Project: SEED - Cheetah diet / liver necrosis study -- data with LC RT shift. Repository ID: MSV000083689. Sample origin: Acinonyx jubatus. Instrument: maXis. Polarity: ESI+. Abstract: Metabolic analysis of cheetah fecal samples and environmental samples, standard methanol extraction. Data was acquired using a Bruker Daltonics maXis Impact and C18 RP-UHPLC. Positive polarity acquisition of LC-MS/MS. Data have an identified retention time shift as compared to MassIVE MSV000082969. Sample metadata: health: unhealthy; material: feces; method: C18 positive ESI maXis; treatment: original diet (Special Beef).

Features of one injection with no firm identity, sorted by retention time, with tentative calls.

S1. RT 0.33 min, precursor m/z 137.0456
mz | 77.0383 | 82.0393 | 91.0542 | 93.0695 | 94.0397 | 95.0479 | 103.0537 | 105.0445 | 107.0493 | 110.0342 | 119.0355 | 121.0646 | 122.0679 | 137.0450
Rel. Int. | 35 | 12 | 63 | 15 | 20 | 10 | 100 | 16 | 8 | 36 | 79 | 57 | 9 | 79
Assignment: [M+H]+ of C5H4N4O, probably Hypoxanthine, Oc1ncnc2nc[nH]c12. Much of the strong signal is not assigned to this ion.

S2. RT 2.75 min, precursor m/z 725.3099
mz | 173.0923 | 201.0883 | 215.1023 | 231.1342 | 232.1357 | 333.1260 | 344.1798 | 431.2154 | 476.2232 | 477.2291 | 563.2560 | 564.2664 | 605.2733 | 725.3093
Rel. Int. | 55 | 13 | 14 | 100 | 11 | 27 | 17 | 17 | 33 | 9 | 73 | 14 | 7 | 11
assignment | C7H13N2O3+ | C8H13N2O4+ | C9H15N2O4+ | C10H19N2O4+ | - | - | - | - | C20H34N3O10+ | - | C23H39N4O12+ | - | - | C29H49N4O17+ (precursor)
Assignment: Best ion formula, uncertain: C29H49N4O17+. (p = 0.71)

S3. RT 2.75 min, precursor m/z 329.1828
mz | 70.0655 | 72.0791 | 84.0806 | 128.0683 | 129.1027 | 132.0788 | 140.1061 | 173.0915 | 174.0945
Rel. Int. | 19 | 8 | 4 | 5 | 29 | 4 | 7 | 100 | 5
assignment | C4H8N+ | - | C5H10N+ | - | C6H13N2O+ | - | - | C7H13N2O3+ | -
Assignment: Ion C14H25N4O5+, likely [M+H]+ of C14H24N4O5; structure open. This scan alone may not settle the call. (p = 0.81).
Candidates for C14H24N4O5 [M+H]+, with the chance of each: CC(C)C(NC(=O)CN)C(=O)NCC(=O)N1CCCC1C(=O)O (in silico) 0.12; other 0.88

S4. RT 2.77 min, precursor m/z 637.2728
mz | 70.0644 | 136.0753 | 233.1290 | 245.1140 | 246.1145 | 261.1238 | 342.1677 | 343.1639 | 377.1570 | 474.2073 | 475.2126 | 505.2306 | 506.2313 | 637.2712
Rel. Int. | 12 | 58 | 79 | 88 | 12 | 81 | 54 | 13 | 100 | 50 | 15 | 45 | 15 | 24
assignment | C4H8N+ | C8H10NO+ | C13H17N2O2+ | C10H17N2O5+ | - | C14H17N2O3+ | - | - | - | - | - | C24H33N4O8+ | - | C29H41N4O12+ (precursor)
Assignment: Ion C29H41N4O12+, likely [M+H]+ of C29H40N4O12; structure open. (p = 0.74)

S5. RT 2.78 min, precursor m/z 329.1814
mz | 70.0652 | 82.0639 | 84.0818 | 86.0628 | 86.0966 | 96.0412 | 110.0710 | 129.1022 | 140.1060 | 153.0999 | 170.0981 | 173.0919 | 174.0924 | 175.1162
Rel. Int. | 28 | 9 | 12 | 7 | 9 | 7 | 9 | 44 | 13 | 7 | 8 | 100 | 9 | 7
assignment | C4H8N+ | C5H8N+ | C5H10N+ | - | C5H12N+ | - | C5H8N3+ | C6H13N2O+ | - | - | C12H12N+ | C7H13N2O3+ | - | -
Assignment: Ion C14H25N4O5+, likely [M+H]+ of C14H24N4O5; structure open. This scan alone may not settle the call. (p = 0.78).
Candidates for C14H24N4O5 [M+H]+, with the chance of each: CC(C)C(NC(=O)CN)C(=O)NCC(=O)N1CCCC1C(=O)O (in silico) 0.12; other 0.88

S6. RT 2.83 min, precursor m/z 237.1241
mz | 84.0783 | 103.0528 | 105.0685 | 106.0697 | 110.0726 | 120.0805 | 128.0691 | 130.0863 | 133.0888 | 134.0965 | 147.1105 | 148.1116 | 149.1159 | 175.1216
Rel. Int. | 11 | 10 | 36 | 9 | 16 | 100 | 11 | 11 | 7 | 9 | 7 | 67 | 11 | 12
assignment | - | C8H7+ | C8H9+ | - | - | C8H10N+ | C6H10NO2+ | C6H12NO2+ | - | C9H12N+ | - | C10H14N+ | - | C11H15N2+
Assignment: Ion C12H17N2O3+, likely [M+H]+ of C12H16N2O3; structure open. (p = 0.76)

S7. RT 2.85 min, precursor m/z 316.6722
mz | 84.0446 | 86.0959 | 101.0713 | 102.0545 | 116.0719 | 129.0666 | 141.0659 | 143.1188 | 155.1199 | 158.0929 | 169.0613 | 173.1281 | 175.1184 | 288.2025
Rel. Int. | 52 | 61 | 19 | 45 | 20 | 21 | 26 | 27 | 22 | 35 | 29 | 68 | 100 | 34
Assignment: Low-mass fragments fit 116.0719 C5H10NO2+, 102.0545 C4H8NO2+, 101.0713 C4H9N2O+, 86.0959 C5H12N+. Often a marker: 86.0959 (leucine or isoleucine immonium); isomers are possible.

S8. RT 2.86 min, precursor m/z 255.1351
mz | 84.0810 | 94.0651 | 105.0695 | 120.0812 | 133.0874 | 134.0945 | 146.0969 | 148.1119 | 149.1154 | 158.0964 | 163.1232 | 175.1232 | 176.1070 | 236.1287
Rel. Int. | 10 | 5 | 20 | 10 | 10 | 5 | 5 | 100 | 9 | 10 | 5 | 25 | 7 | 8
assignment | C5H10N+ | C6H8N+ | C8H9+ | C8H10N+ | C6H13O3+ | - | C10H12N+ | C10H14N+ | - | C11H12N+ | C10H15N2+ | C11H15N2+ | C11H14NO+ | -
Assignment: Ion C12H19N2O4+, likely [M+H]+ of C12H18N2O4; structure open. (p = 0.89).
Candidates for C12H18N2O4 [M+H]+, with the chance of each: pyrraline, NC(CCCCn1c(C=O)ccc1CO)C(=O)O 0.30; other 0.70

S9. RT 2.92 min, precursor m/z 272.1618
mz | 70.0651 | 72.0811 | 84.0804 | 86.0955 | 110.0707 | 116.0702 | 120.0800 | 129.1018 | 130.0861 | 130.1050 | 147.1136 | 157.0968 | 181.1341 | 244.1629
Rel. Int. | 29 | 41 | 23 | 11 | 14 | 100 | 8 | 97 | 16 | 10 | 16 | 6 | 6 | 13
assignment | C4H8N+ | C4H10N+ | C5H10N+ | C5H12N+ | C5H8N3+ | C5H10NO2+ | C8H10N+ | C6H13N2O+ | C6H12NO2+ | - | C6H15N2O2+ | C7H13N2O2+ | C10H17N2O+ | -
Assignment: Ion C12H22N3O4+, likely [M+H]+ of C12H21N3O4; structure open. This scan alone may not settle the call. (p = 0.77).
Candidates for C12H21N3O4 [M+H]+, with the chance of each: Val-Gly-Pro, CC(C)C(N)C(=O)NCC(=O)N1CCCC1C(=O)O 0.13; Gly-Val-Pro, CC(C)C(NC(=O)CN)C(=O)N1CCCC1C(=O)O 0.05; other 0.82

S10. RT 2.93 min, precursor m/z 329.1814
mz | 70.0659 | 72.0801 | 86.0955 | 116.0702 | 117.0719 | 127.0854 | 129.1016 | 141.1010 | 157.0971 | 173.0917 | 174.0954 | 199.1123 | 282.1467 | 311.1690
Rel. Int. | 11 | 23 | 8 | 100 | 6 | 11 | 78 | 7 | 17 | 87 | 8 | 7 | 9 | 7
assignment | C4H8N+ | C4H10N+ | C5H12N+ | C5H10NO2+ | - | C6H11N2O+ | C6H13N2O+ | C7H13N2O+ | C7H13N2O2+ | C7H13N2O3+ | - | - | C13H20N3O4+ | C14H23N4O4+
Assignment: Ion C14H25N4O5+, likely [M+H]+ of C14H24N4O5; structure open. (p = 0.86).
Candidates for C14H24N4O5 [M+H]+, with the chance of each: CC(C)C(NC(=O)CN)C(=O)NCC(=O)N1CCCC1C(=O)O (in silico) 0.17; other 0.83

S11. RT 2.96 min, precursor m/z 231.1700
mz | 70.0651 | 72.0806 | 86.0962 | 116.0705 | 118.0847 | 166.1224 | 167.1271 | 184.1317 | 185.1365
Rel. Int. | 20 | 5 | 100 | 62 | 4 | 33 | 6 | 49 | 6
assignment | C4H8N+ | C4H10N+ | C5H12N+ | C5H10NO2+ | C5H12NO2+ | C10H16NO+ | - | C10H18NO2+ | -
Assignment: Ion C11H23N2O3+, likely [M+H]+ of C11H22N2O3; structure open. This scan alone may not settle the call. (p = 0.70)

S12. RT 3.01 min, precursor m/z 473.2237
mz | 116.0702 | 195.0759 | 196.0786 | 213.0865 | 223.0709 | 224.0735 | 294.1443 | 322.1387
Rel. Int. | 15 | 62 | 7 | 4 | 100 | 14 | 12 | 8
assignment | C5H10NO2+ | C9H11N2O3+ | - | C9H13N2O4+ | C10H11N2O4+ | - | C14H20N3O4+ | C15H20N3O5+
Assignment: Best ion formula, uncertain: C20H33N4O9+. This ion alone may not settle the call. (p = 0.60)

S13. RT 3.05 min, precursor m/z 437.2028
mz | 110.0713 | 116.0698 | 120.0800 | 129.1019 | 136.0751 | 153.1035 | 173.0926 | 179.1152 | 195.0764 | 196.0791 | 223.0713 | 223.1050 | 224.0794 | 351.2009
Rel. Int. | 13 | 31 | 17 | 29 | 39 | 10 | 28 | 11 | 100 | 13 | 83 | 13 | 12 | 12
assignment | C5H8N3+ | C5H10NO2+ | C8H10N+ | C6H13N2O+ | C8H10NO+ | C8H13N2O+ | C7H13N2O3+ | C5H15N4O3+ | C9H11N2O3+ | - | C10H11N2O4+ | C6H15N4O5+ | - | C17H27N4O4+
Assignment: Best ion formula, uncertain: C20H29N4O7+. (p = 0.65)

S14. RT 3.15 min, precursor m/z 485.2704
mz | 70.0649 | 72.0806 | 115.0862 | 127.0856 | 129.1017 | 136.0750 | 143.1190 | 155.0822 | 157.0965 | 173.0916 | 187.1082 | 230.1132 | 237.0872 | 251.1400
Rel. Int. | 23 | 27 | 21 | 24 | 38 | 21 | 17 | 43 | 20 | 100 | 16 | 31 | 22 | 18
assignment | C4H8N+ | C4H10N+ | C5H11N2O+ | - | C6H13N2O+ | C8H10NO+ | C7H15N2O+ | C7H11N2O2+ | C7H13N2O2+ | C7H13N2O3+ | C8H15N2O3+ | C9H16N3O4+ | - | C13H19N2O3+
Assignment: Ion C21H37N6O7+, likely [M+H]+ of C21H36N6O7; structure open. This scan alone may not settle the call. (p = 0.73)

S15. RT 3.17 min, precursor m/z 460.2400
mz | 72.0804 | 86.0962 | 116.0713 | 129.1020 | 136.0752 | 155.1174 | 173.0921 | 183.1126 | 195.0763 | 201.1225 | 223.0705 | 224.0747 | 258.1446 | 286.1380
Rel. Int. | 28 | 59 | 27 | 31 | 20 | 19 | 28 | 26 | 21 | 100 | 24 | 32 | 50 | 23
assignment | C4H10N+ | C5H12N+ | C5H10NO2+ | C6H13N2O+ | C8H10NO+ | C8H15N2O+ | C7H13N2O3+ | C9H15N2O2+ | C9H11N2O3+ | C9H17N2O3+ | C10H11N2O4+ | - | C11H20N3O4+ | -
Assignment: Best ion formula, uncertain: C19H34N5O8+. (p = 0.69)

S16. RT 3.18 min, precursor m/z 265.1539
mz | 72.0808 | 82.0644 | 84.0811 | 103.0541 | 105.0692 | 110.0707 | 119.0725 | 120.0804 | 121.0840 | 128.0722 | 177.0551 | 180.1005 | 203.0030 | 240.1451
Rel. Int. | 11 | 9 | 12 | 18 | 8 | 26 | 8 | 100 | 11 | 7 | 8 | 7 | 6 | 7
assignment | C4H10N+ | C5H8N+ | C5H10N+ | C8H7+ | C8H9+ | - | - | C8H10N+ | - | C6H10NO2+ | C10H9O3+ | C10H14NO2+ | - | -
Assignment: Ion C14H21N2O3+, likely [M+H]+ of C14H20N2O3; structure open. (p = 0.82)

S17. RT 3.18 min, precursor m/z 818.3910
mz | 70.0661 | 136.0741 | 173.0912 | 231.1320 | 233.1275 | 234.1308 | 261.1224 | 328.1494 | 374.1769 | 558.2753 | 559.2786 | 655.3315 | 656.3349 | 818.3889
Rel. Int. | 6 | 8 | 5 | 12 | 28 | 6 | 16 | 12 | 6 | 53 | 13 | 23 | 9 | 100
assignment | C4H8N+ | - | C7H13N2O3+ | - | C13H17N2O2+ | - | - | - | - | - | - | - | - | C38H56N7O13+ (precursor)
Assignment: Best ion formula, uncertain: C38H56N7O13+. (p = 0.64)

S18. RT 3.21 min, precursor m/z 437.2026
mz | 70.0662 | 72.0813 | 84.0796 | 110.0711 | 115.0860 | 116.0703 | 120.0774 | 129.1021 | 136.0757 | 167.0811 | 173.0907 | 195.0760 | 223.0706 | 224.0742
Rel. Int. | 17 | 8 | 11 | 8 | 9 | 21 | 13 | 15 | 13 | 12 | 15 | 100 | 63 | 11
assignment | C4H8N+ | C4H10N+ | C5H10N+ | C5H8N3+ | C5H11N2O+ | C5H10NO2+ | C3H10N3O2+ | C6H13N2O+ | C8H10NO+ | C8H11N2O2+ | C7H13N2O3+ | C9H11N2O3+ | C10H11N2O4+ | -
Assignment: Best ion formula, uncertain: C20H29N4O7+. This scan alone may not settle the call. (p = 0.65)

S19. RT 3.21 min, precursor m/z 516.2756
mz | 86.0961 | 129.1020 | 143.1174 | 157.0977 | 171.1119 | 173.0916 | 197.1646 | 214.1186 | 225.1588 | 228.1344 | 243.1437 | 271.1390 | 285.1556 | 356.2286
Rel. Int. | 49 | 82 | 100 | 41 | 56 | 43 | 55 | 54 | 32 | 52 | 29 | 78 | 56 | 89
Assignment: Low-mass fragments fit 86.0961 C5H12N+. Often a marker: 86.0961 (leucine or isoleucine immonium); isomers are possible. Tentative formulas, best first: C24H42N3O7S+ (score 0.17, explains 100%).

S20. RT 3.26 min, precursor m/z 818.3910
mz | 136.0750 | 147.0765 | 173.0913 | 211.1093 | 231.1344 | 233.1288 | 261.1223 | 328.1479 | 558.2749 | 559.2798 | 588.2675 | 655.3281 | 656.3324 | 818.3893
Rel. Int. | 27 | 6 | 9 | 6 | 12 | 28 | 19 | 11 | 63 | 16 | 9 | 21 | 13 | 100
assignment | C8H10NO+ | C5H11N2O3+ | C7H13N2O3+ | C10H15N2O3+ | - | C13H17N2O2+ | - | - | - | - | - | - | - | C38H56N7O13+ (precursor)
Assignment: Best ion formula, uncertain: C38H56N7O13+. (p = 0.64)

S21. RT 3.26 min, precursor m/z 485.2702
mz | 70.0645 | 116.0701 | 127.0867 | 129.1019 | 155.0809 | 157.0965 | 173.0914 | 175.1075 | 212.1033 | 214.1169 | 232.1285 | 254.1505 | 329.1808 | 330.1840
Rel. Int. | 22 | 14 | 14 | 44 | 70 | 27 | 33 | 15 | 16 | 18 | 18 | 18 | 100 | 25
assignment | C4H8N+ | C5H10NO2+ | C6H11N2O+ | C6H13N2O+ | C7H11N2O2+ | C7H13N2O2+ | C7H13N2O3+ | C7H15N2O3+ | C9H14N3O3+ | - | C9H18N3O4+ | C12H20N3O3+ | - | -
Assignment: Ion C21H37N6O7+, likely [M+H]+ of C21H36N6O7; structure open. (p = 0.79)

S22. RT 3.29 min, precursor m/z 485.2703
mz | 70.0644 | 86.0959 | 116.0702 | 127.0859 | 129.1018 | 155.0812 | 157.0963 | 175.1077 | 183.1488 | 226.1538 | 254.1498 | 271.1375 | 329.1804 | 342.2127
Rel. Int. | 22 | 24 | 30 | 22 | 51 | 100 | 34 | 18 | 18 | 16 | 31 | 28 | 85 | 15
assignment | C4H8N+ | C5H12N+ | C5H10NO2+ | C6H11N2O+ | C6H13N2O+ | C7H11N2O2+ | C7H13N2O2+ | C7H15N2O3+ | C10H19N2O+ | - | C12H20N3O3+ | C6H19N6O6+ | - | C15H28N5O4+
Assignment: Ion C21H37N6O7+, likely [M+H]+ of C21H36N6O7; structure open. (p = 0.79)

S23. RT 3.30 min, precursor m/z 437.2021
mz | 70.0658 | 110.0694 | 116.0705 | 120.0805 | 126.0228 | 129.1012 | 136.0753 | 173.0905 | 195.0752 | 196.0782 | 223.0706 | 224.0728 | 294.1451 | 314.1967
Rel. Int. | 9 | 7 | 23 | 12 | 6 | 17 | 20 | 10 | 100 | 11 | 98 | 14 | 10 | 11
assignment | C4H8N+ | - | C5H10NO2+ | C8H10N+ | - | C6H13N2O+ | C8H10NO+ | C7H13N2O3+ | C9H11N2O3+ | - | C10H11N2O4+ | - | C14H20N3O4+ | -
Assignment: Best ion formula, uncertain: C20H29N4O7+. (p = 0.58)

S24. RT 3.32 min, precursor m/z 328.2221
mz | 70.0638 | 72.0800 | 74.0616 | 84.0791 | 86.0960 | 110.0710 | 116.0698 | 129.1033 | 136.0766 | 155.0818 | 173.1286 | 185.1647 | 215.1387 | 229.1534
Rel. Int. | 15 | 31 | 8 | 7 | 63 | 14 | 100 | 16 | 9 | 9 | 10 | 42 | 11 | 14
assignment | C4H8N+ | C4H10N+ | C3H8NO+ | - | C5H12N+ | C5H8N3+ | C5H10NO2+ | C6H13N2O+ | C8H10NO+ | C7H11N2O2+ | C8H17N2O2+ | C10H21N2O+ | C10H19N2O3+ | C11H21N2O3+
Assignment: [M+H]+ of C16H29N3O4; a weak lead is Leu-Val-Pro, CC(C)CC(N)C(=O)NC(C(=O)N1CCCC1C(=O)O)C(C)C or something close to it. (p = 0.51).
Candidates for C16H29N3O4 [M+H]+, with the chance of each: Ile-Val-Pro, CCC(C)C(N)C(=O)NC(C(=O)N1CCCC1C(=O)O)C(C)C 0.10; Val-Ile-Pro, CCC(C)C(NC(=O)C(N)C(C)C)C(=O)N1CCCC1C(=O)O 0.08; Leu-Val-Pro, CC(C)CC(N)C(=O)NC(C(=O)N1CCCC1C(=O)O)C(C)C 0.06; Val-Leu-Pro, CC(C)CC(NC(=O)C(N)C(C)C)C(=O)N1CCCC1C(=O)O 0.04; other 0.72

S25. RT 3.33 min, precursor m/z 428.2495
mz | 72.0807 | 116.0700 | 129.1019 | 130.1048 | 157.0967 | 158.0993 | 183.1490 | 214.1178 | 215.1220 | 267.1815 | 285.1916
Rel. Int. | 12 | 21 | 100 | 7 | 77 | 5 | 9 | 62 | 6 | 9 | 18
assignment | C4H10N+ | C5H10NO2+ | C6H13N2O+ | - | C7H13N2O2+ | - | C10H19N2O+ | C9H16N3O3+ | - | - | C13H25N4O3+
Assignment: [M+H]+ of C19H33N5O6; a weak lead is CC(C)C(NC(=O)CN)C(=O)NCC(=O)NC(C(=O)N1CCCC1C(=O)O)C(C)C or something close to it. Class: Polypeptides. (p = 0.61).
Candidates for C19H33N5O6 [M+H]+, with the chance of each: CC(C)C(NC(=O)CN)C(=O)NCC(=O)NC(C(=O)N1CCCC1C(=O)O)C(C)C 0.61; other 0.39

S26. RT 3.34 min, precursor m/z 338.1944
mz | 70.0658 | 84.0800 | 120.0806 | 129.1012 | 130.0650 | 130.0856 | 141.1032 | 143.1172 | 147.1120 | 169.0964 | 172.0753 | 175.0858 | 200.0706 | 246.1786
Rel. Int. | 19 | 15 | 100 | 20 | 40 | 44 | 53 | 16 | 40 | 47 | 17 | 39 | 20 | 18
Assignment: Low-mass fragments fit 147.1120 C6H15N2O2+, 84.0800 C5H10N+, 70.0658 C4H8N+. Often a marker: 70.0658 (proline immonium); isomers are possible.

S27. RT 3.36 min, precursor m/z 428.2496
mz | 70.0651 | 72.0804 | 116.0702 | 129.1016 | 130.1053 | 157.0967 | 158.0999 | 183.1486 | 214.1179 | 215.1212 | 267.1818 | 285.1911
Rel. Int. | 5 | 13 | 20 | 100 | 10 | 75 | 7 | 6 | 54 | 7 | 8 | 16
assignment | C4H8N+ | C4H10N+ | C5H10NO2+ | C6H13N2O+ | - | C7H13N2O2+ | - | C10H19N2O+ | C9H16N3O3+ | - | - | C13H25N4O3+
Assignment: [M+H]+ of C19H33N5O6; a weak lead is CC(C)C(NC(=O)CN)C(=O)NCC(=O)NC(C(=O)N1CCCC1C(=O)O)C(C)C or something close to it. (p = 0.61).
Candidates for C19H33N5O6 [M+H]+, with the chance of each: CC(C)C(NC(=O)CN)C(=O)NCC(=O)NC(C(=O)N1CCCC1C(=O)O)C(C)C 0.61; other 0.39

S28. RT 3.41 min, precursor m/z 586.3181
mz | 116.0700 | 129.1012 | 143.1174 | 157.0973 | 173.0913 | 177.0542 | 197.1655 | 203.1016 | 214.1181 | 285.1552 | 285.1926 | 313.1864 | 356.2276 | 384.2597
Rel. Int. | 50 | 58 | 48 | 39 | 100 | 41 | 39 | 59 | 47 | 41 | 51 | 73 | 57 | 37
assignment | C5H10NO2+ | - | C7H15N2O+ | C7H13N2O2+ | C7H13N2O3+ | C10H9O3+ | C11H21N2O+ | - | C9H16N3O3+ | - | C13H25N4O3+ | - | - | -
Assignment: Ion C25H44N7O9+, likely [M+H]+ of C25H43N7O9; structure open. This scan alone may not settle the call. (p = 0.71)

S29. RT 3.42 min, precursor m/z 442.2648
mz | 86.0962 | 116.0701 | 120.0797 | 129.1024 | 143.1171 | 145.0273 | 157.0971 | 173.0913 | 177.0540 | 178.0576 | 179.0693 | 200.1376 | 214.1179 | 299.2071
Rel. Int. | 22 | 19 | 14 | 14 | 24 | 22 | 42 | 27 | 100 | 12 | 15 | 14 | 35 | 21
assignment | C5H12N+ | C5H10NO2+ | C8H10N+ | C6H13N2O+ | C7H15N2O+ | - | C7H13N2O2+ | C7H13N2O3+ | C10H9O3+ | - | - | C9H18N3O2+ | C9H16N3O3+ | C14H27N4O3+
Assignment: Ion C20H36N5O6+, likely [M+H]+ of C20H35N5O6; structure open. This scan alone may not settle the call. (p = 0.88)
